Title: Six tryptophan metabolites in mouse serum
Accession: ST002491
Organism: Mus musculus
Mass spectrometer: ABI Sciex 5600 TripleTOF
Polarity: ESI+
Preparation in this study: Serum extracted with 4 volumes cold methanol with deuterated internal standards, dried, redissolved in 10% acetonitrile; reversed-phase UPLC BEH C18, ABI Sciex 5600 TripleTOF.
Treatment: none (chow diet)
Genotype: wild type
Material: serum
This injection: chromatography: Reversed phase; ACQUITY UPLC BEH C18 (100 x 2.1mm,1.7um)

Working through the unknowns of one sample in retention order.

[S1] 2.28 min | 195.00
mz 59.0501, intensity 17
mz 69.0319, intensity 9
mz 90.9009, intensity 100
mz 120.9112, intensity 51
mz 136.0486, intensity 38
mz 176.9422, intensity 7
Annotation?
Reads as inorganic or metal-containing ion.

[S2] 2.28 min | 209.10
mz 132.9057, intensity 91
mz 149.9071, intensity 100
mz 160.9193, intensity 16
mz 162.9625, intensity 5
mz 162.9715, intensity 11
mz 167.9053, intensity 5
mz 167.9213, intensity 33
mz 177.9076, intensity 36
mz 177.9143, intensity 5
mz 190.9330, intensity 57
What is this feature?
Reads as inorganic or metal-containing ion.

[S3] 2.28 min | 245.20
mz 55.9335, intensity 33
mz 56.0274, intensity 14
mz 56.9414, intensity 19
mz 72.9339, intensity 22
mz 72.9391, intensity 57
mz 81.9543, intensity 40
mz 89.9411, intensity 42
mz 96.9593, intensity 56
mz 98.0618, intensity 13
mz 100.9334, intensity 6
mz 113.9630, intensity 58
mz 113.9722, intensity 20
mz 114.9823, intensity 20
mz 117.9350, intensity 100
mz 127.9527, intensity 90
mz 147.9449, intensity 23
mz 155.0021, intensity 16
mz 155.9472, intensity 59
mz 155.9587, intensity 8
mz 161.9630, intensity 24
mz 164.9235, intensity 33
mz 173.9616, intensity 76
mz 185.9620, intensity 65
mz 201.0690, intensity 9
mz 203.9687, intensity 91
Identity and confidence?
Reads as inorganic or metal-containing ion.
